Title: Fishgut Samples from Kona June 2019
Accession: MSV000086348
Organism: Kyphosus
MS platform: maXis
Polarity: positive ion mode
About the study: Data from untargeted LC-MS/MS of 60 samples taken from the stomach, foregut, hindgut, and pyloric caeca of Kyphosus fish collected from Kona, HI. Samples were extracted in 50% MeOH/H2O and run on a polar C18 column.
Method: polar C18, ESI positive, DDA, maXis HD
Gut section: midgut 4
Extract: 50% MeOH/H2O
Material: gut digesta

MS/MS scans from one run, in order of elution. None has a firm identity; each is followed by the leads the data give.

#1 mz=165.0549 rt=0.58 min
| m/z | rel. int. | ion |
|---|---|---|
| 77.038 | 11 | C6H5+ (C3H4O3 lost) |
| 91.054 | 50 | C7H7+ (C2H2O3 lost) |
| 92.051 | 12 |  |
| 95.049 | 67 | C6H7O+ (C3H2O2 lost) |
| 103.055 | 9 | C8H7+ (CH2O3 lost) |
| 105.045 | 12 |  |
| 107.073 | 100 |  |
| 119.049 | 20 | C8H7O+ (CH2O2 lost) |
| 123.044 | 30 | C7H7O2+ (C2H2O lost) |
| 124.049 | 13 |  |
Call: The ion is C9H9O3+. This ion alone may not settle the call. (p = 0.97)

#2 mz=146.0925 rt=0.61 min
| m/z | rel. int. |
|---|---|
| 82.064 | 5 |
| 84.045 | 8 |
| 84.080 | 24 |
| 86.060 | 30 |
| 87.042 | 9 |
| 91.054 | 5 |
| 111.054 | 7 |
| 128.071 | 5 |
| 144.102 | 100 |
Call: Ion C5H12N3O2+, likely [M+H]+ of C5H11N3O2; structure open.

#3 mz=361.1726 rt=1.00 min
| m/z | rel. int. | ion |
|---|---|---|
| 86.097 | 61 | C5H12N+ |
| 130.050 | 39 | C5H8NO3+ |
| 133.061 | 37 | C4H9N2O3+ |
| 152.057 | 87 | C7H8N2O2+• |
| 156.102 | 38 | C8H14NO2+ |
| 181.062 | 26 |  |
| 183.112 | 28 | C9H15N2O2+ |
| 187.145 | 56 | C9H19N2O2+ |
| 201.124 | 100 | C9H17N2O3+ |
| 216.098 | 25 | C8H14N3O4+ |
Call: Ion C14H25N4O7+, likely [M+H]+ of C14H24N4O7; structure open. (p = 0.89)

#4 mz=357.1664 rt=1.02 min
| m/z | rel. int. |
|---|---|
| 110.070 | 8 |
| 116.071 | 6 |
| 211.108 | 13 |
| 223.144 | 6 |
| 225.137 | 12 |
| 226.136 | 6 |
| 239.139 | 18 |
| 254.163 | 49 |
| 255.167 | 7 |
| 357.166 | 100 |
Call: Losses from the precursor: C6H10O4 to 211.108. Fragments with one fitting formula: 116.071 C5H10NO2+.

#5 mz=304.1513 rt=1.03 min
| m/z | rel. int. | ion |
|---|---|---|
| 84.045 | 26 | C4H6NO+ |
| 84.082 | 14 |  |
| 102.055 | 28 | C4H8NO2+ |
| 110.072 | 100 | C5H8N3+ |
| 114.055 | 14 | C5H8NO2+ |
| 129.102 | 26 | C6H13N2O+ |
| 141.065 | 21 |  |
| 156.076 | 15 | C6H10N3O2+ |
| 159.077 | 47 | C6H11N2O3+ |
| 173.128 | 21 | C8H17N2O2+ |
Call: Ion C12H22N3O6+, likely [M+H]+ of C12H21N3O6; structure open. (p = 0.88).
Ranked candidates for C12H21N3O6 [M+H]+: 0.23 Gly-Glu-Val, CC(C)C(NC(=O)C(CCC(=O)O)NC(=O)CN)C(=O)O; 0.77 something else

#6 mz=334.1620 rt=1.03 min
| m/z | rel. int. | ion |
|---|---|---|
| 84.044 | 19 | C4H6NO+ |
| 86.097 | 40 | C5H12N+ |
| 126.054 | 37 | C6H8NO2+ |
| 141.103 | 22 | C7H13N2O+ |
| 144.065 | 28 | C6H10NO3+ |
| 156.101 | 42 | C8H14NO2+ |
| 171.078 | 26 | C10H9N3+• |
| 183.113 | 29 | C9H15N2O2+ |
| 189.087 | 52 | C7H13N2O4+ |
| 201.124 | 100 | C9H17N2O3+ |
Call: Ion C13H24N3O7+, likely [M+H]+ of C13H23N3O7; structure open. (p = 0.89)

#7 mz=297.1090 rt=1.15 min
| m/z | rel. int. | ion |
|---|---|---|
| 86.097 | 12 | C5H12N+ |
| 107.050 | 12 | C7H7O+ |
| 119.049 | 33 | C8H7O+ |
| 123.045 | 21 | C7H7O2+ |
| 136.076 | 100 | C8H10NO+ |
| 137.079 | 11 |  |
| 146.060 | 17 | C9H8NO+ |
| 147.045 | 18 | C9H7O2+ |
| 165.054 | 49 | C9H9O3+ |
| 216.064 | 15 |  |
Call: Tentatively Aspartyltyrosine, NC(CC(=O)O)C(=O)NC(Cc1ccc(O)cc1)C(=O)O or a related isomer (C13H16N2O6, [M+H]+). Class: Carboxylic acids and derivatives. (p = 0.69).
Ranked candidates for C13H16N2O6 [M+H]+: 0.69 Aspartyltyrosine, NC(CC(=O)O)C(=O)NC(Cc1ccc(O)cc1)C(=O)O; 0.03 NC(CC(=O)NC(Cc1ccc(O)cc1)C(=O)O)C(=O)O; 0.28 something else

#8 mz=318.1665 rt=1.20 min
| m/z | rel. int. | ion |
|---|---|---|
| 84.044 | 44 | C4H6NO+ |
| 86.096 | 45 | C5H12N+ |
| 102.055 | 100 | C4H8NO2+ |
| 118.088 | 19 |  |
| 130.086 | 47 | C6H12NO2+ |
| 155.081 | 47 | C7H11N2O2+ |
| 171.149 | 48 | C9H19N2O+ |
| 173.093 | 75 | C7H13N2O3+ |
| 173.128 | 46 | C8H17N2O2+ |
| 183.113 | 44 | C9H15N2O2+ |
Call: Ion C13H24N3O6+, likely [M+H]+ of C13H23N3O6; structure open. (p = 0.89).
Ranked candidates for C13H23N3O6 [M+H]+: 0.12 Glu-Ala-Val, CC(NC(=O)C(N)CCC(=O)O)C(=O)NC(C(=O)O)C(C)C; 0.03 Ala-Glu-Val, CC(N)C(=O)NC(CCC(=O)O)C(=O)NC(C(=O)O)C(C)C; 0.85 something else

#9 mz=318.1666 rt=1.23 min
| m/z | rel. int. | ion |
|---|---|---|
| 84.044 | 38 | C4H6NO+ |
| 86.096 | 77 | C5H12N+ |
| 102.055 | 100 | C4H8NO2+ |
| 118.086 | 37 | C5H12NO2+ |
| 130.086 | 36 | C6H12NO2+ |
| 155.081 | 34 | C7H11N2O2+ |
| 171.150 | 34 | C9H19N2O+ |
| 173.093 | 66 | C7H13N2O3+ |
| 173.128 | 41 | C8H17N2O2+ |
| 183.113 | 43 | C9H15N2O2+ |
Call: Ion C13H24N3O6+, likely [M+H]+ of C13H23N3O6; structure open. (p = 0.89).
Ranked candidates for C13H23N3O6 [M+H]+: 0.12 Glu-Ala-Val, CC(NC(=O)C(N)CCC(=O)O)C(=O)NC(C(=O)O)C(C)C; 0.03 Ala-Glu-Val, CC(N)C(=O)NC(CCC(=O)O)C(=O)NC(C(=O)O)C(C)C; 0.85 something else

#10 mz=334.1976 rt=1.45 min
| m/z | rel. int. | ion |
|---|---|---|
| 81.034 | 16 | C5H5O+ |
| 86.097 | 47 | C5H12N+ |
| 132.100 | 15 |  |
| 142.123 | 20 | C8H16NO+ |
| 143.119 | 21 |  |
| 157.063 | 13 | C9H7N3+• |
| 157.132 | 26 |  |
| 187.145 | 100 | C9H19N2O2+ |
| 188.147 | 15 |  |
| 233.149 | 19 | C10H21N2O4+ |
Call: Ion formula probably C14H28N3O6+. (p = 0.66).
Ranked candidates for C14H27N3O6 [M+H]+: 0.21 Thr-Ile-Thr, CCC(C)C(NC(=O)C(N)C(C)O)C(=O)NC(C(=O)O)C(C)O; 0.12 Thr-Thr-Ile, CCC(C)C(NC(=O)C(NC(=O)C(N)C(C)O)C(C)O)C(=O)O; 0.05 Thr-Leu-Thr, CC(C)CC(NC(=O)C(N)C(C)O)C(=O)NC(C(=O)O)C(C)O; 0.62 something else

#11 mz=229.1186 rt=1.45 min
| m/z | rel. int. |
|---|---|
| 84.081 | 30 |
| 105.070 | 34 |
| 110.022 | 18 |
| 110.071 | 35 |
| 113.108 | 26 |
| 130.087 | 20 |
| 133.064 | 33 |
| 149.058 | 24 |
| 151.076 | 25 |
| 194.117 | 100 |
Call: Ion formula probably C10H17N2O4+. This ion alone may not settle the call.

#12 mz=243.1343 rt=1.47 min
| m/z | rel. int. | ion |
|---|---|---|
| 84.045 | 13 | C4H6NO+ |
| 86.097 | 23 | C5H12N+ |
| 98.024 | 8 | C4H4NO2+ |
| 110.024 | 35 | C5H4NO2+ |
| 110.071 | 8 |  |
| 113.107 | 13 | C6H13N2+ |
| 124.040 | 8 | C6H6NO2+ |
| 127.050 | 100 | C5H7N2O2+ |
| 141.102 | 39 | C7H13N2O+ |
| 166.086 | 25 | C9H12NO2+ (C2H7NO2 lost) |
Call: Ion formula probably C11H19N2O4+. (p = 0.76)

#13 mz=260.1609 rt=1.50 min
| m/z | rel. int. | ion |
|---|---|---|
| 83.060 | 10 | C4H7N2+ |
| 84.044 | 100 | C4H6NO+ |
| 86.097 | 84 | C5H12N+ |
| 102.055 | 15 | C4H8NO2+ |
| 110.071 | 11 | C5H8N3+ |
| 112.076 | 41 | C6H10NO+ |
| 129.066 | 18 | C5H9N2O2+ |
| 132.102 | 39 | C6H14NO2+ |
| 197.129 | 37 | C10H17N2O2+ (CH5NO2 lost) |
| 242.148 | 18 |  |
Call: Tentatively Gln-Leu, CC(C)CC(NC(=O)C(N)CCC(N)=O)C(=O)O or a related isomer (C11H21N3O4, [M+H]+). Class: Carboxylic acids and derivatives. (p = 0.52).
Ranked candidates for C11H21N3O4 [M+H]+: 0.52 Gln-Leu, CC(C)CC(NC(=O)C(N)CCC(N)=O)C(=O)O; 0.05 Gln-Ile, CCC(C)C(NC(=O)C(N)CCC(N)=O)C(=O)O; 0.43 something else

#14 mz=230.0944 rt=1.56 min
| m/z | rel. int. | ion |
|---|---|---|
| 84.080 | 6 | C5H10N+ |
| 86.097 | 7 | C5H12N+ |
| 105.070 | 18 | C8H9+ |
| 110.069 | 6 |  |
| 132.101 | 6 | C6H14NO2+ (C5H3Cl lost) |
| 149.060 | 5 |  |
| 151.075 | 16 | C9H11O2+ (C2H6ClN lost) |
| 166.124 | 7 |  |
| 194.118 | 43 | C11H16NO2+ (HCl lost) |
| 230.095 | 100 | precursor |
Call: Ion formula probably C11H17ClNO2+. (p = 0.59)

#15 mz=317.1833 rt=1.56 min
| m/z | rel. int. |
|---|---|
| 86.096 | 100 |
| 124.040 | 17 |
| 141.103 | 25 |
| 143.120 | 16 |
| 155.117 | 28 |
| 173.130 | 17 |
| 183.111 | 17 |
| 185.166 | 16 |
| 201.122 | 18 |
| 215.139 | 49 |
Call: Fragments with one fitting formula: 141.103 C7H13N2O+, 124.040 C6H6NO2+, 86.096 C5H12N+. Often a marker: 86.096 (leucine or isoleucine immonium); isomers are possible.

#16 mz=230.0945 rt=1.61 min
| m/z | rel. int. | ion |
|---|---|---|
| 86.097 | 7 | C5H12N+ |
| 105.070 | 14 | C8H9+ |
| 109.028 | 5 | C6H5O2+ |
| 110.070 | 8 |  |
| 133.065 | 5 | C9H9O+ (C2H8ClNO lost) |
| 149.060 | 6 |  |
| 151.075 | 13 | C9H11O2+ (C2H6ClN lost) |
| 166.121 | 7 |  |
| 194.118 | 41 | C11H16NO2+ (HCl lost) |
| 230.094 | 100 | precursor |
Call: Ion formula probably C11H17ClNO2+. (p = 0.59)

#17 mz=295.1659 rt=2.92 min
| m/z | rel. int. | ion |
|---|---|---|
| 84.080 | 14 | C5H10N+ |
| 86.097 | 100 | C5H12N+ |
| 87.099 | 11 |  |
| 110.071 | 21 |  |
| 119.050 | 9 | C8H7O+ |
| 120.081 | 67 |  |
| 123.043 | 13 | C7H7O2+ |
| 136.076 | 30 | C8H10NO+ |
| 156.077 | 13 |  |
| 165.054 | 28 | C9H9O3+ |
Call: Tentatively H-Leu-Tyr-OH, CC(C)CC(N)C(=O)NC(Cc1ccc(O)cc1)C(=O)O or a related isomer (C15H22N2O4, [M+H]+). (p = 0.54).
Ranked candidates for C15H22N2O4 [M+H]+: 0.54 H-Leu-Tyr-OH, CC(C)CC(N)C(=O)NC(Cc1ccc(O)cc1)C(=O)O; 0.09 Ile-Tyr, CCC(C)C(N)C(=O)NC(Cc1ccc(O)cc1)C(=O)O; 0.37 something else

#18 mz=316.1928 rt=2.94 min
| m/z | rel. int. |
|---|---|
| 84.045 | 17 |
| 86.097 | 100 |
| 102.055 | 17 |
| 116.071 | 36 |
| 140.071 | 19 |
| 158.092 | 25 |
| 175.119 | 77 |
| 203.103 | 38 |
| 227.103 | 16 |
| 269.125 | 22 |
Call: Fragments with one fitting formula: 140.071 C7H10NO2+, 116.071 C5H10NO2+, 102.055 C4H8NO2+, 86.097 C5H12N+, 84.045 C4H6NO+. Often a marker: 86.097 (leucine or isoleucine immonium), 84.045 (glutamate or glutamine fragment); isomers are possible.

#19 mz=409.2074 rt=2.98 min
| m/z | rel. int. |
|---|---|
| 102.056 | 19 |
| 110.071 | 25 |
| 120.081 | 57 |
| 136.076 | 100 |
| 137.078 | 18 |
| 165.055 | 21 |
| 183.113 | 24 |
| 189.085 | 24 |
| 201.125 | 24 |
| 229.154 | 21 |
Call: Fragments with one fitting formula: 136.076 C8H10NO+, 110.071 C5H8N3+, 102.056 C4H8NO2+. Often a marker: 136.076 (tyrosine immonium), 110.071 (histidine immonium); isomers are possible.

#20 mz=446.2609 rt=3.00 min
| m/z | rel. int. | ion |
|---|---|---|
| 86.097 | 35 | C5H12N+ |
| 102.055 | 30 | C4H8NO2+ |
| 136.076 | 45 | C8H10NO+ |
| 143.118 | 43 | C7H15N2O+ |
| 159.076 | 37 | C6H11N2O3+ |
| 171.076 | 30 | C7H11N2O3+ |
| 171.112 | 35 | C8H15N2O2+ |
| 175.108 | 40 | C7H15N2O3+ |
| 201.123 | 100 | C9H17N2O3+ |
| 203.103 | 48 | C8H15N2O4+ |
Call: Ion C19H36N5O7+, likely [M+H]+ of C19H35N5O7; structure open. This scan alone may not settle the call. (p = 0.70)

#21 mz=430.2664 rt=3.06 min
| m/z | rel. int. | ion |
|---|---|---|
| 86.097 | 43 | C5H12N+ |
| 110.071 | 19 | C5H8N3+ |
| 129.101 | 10 |  |
| 130.050 | 44 | C5H8NO3+ |
| 143.118 | 36 | C7H15N2O+ |
| 147.076 | 100 | C5H11N2O3+ |
| 157.133 | 14 | C8H17N2O+ |
| 171.113 | 47 | C8H15N2O2+ |
| 173.129 | 12 | C8H17N2O2+ |
| 260.160 | 18 | C11H22N3O4+ |
Call: Ion C19H36N5O6+, likely [M+H]+ of C19H35N5O6; structure open. (p = 0.87)

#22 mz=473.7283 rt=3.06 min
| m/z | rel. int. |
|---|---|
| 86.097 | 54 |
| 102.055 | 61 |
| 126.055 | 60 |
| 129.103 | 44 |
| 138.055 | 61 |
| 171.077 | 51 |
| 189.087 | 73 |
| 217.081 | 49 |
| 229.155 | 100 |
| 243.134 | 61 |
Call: Fragments with one fitting formula: 171.077 C7H11N2O3+, 138.055 C7H8NO2+, 102.055 C4H8NO2+.

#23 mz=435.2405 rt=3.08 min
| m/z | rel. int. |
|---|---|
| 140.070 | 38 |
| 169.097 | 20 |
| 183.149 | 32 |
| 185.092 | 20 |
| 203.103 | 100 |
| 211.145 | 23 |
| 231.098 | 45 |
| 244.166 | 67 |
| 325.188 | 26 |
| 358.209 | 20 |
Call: Reads as magnesium adduct ion (MgC15H38N3O8Na+). (p = 0.59)

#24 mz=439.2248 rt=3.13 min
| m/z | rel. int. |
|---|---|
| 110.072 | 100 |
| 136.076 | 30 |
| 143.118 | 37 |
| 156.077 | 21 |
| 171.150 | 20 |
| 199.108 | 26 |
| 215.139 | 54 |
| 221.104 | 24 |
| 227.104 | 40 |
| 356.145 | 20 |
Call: Fragments with one fitting formula: 171.150 C9H19N2O+, 156.077 C6H10N3O2+, 143.118 C7H15N2O+, 110.072 C5H8N3+. Often a marker: 110.072 (histidine immonium); isomers are possible.

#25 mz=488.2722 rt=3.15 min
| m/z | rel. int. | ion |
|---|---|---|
| 86.096 | 100 | C5H12N+ |
| 102.055 | 43 | C4H8NO2+ |
| 147.076 | 74 | C5H11N2O3+ |
| 197.128 | 51 | C10H17N2O2+ |
| 201.123 | 62 | C9H17N2O3+ |
| 203.104 | 52 |  |
| 215.140 | 51 | C10H19N2O3+ |
| 217.118 | 54 | C9H17N2O4+ |
| 243.134 | 87 | C11H19N2O4+ |
| 246.145 | 45 | C10H20N3O4+ |
Call: Ion formula probably C21H38N5O8+. This spectrum alone may not be enough to confirm it. (p = 0.62)

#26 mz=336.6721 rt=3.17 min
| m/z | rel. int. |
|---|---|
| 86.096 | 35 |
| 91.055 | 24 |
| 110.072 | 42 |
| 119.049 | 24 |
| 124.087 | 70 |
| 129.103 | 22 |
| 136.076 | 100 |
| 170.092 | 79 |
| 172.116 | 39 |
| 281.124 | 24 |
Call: Fragments with one fitting formula: 136.076 C8H10NO+, 129.103 C6H13N2O+, 124.087 C6H10N3+, 91.055 C7H7+, 86.096 C5H12N+. Often a marker: 136.076 (tyrosine immonium), 91.055 (benzyl or tropylium), 86.096 (leucine or isoleucine immonium); isomers are possible.

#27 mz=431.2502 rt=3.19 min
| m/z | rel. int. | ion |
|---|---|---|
| 86.096 | 80 | C5H12N+ |
| 136.076 | 35 | C8H10NO+ |
| 173.128 | 54 | C8H17N2O2+ |
| 185.165 | 93 | C10H21N2O+ |
| 186.124 | 37 | C8H16N3O2+ |
| 187.144 | 37 | C9H19N2O2+ |
| 201.087 | 100 | C8H13N2O4+ |
| 213.159 | 30 | C11H21N2O2+ |
| 215.139 | 52 | C10H19N2O3+ |
| 217.118 | 28 | C9H17N2O4+ |
Call: Ion C19H35N4O7+, likely [M+H]+ of C19H34N4O7; structure open. This scan alone may not settle the call. (p = 0.83)

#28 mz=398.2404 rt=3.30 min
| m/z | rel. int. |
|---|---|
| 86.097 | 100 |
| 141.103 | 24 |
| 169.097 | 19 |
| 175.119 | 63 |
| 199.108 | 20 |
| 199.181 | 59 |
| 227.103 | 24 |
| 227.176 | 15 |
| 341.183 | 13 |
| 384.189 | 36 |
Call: Fragments with one fitting formula: 169.097 C8H13N2O2+, 141.103 C7H13N2O+, 86.097 C5H12N+. Often a marker: 86.097 (leucine or isoleucine immonium); isomers are possible. Formula candidates: C18H32N5O5+ (90% of fragment height).

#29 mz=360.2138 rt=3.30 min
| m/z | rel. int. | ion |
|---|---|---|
| 84.045 | 36 | C4H6NO+ |
| 86.097 | 84 | C5H12N+ |
| 102.055 | 37 | C4H8NO2+ |
| 129.066 | 43 | C5H9N2O2+ |
| 155.118 | 21 | C8H15N2O+ |
| 182.129 | 80 | C9H16N3O+ |
| 183.113 | 91 | C9H15N2O2+ |
| 197.129 | 67 | C10H17N2O2+ |
| 200.140 | 28 | C9H18N3O2+ |
| 215.139 | 100 | C10H19N2O3+ |
Call: Tentatively Glu-Val-Leu, CC(C)CC(NC(=O)C(NC(=O)C(N)CCC(=O)O)C(C)C)C(=O)O or a related isomer (C16H29N3O6, [M+H]+). (p = 0.51).
Ranked candidates for C16H29N3O6 [M+H]+: 0.11 Glu-Val-Leu, CC(C)CC(NC(=O)C(NC(=O)C(N)CCC(=O)O)C(C)C)C(=O)O; 0.09 Glu-Leu-Val, CC(C)CC(NC(=O)C(N)CCC(=O)O)C(=O)NC(C(=O)O)C(C)C; 0.04 Glu-Val-Ile, CCC(C)C(NC(=O)C(NC(=O)C(N)CCC(=O)O)C(C)C)C(=O)O; 0.04 Glu-Ile-Val, CCC(C)C(NC(=O)C(N)CCC(=O)O)C(=O)NC(C(=O)O)C(C)C; 0.72 something else

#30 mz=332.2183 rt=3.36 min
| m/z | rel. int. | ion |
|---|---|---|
| 84.045 | 6 | C4H6NO+ |
| 86.096 | 17 | C5H12N+ |
| 101.071 | 16 | C4H9N2O+ |
| 110.071 | 6 | C5H8N3+ |
| 120.081 | 14 |  |
| 128.107 | 19 | C7H14NO+ |
| 129.103 | 9 | C6H13N2O+ |
| 173.128 | 100 | C8H17N2O2+ |
| 174.132 | 9 |  |
| 187.144 | 33 | C9H19N2O2+ |
Call: Ion C15H30N3O5+, likely [M+H]+ of C15H29N3O5; structure open. Class: Carboxylic acids and derivatives. (p = 0.98).
Ranked candidates for C15H29N3O5 [M+H]+: 0.19 Thr-Val-Ile, CCC(C)C(NC(=O)C(NC(=O)C(N)C(C)O)C(C)C)C(=O)O; 0.17 Thr-Val-Leu, CC(C)CC(NC(=O)C(NC(=O)C(N)C(C)O)C(C)C)C(=O)O; 0.64 something else
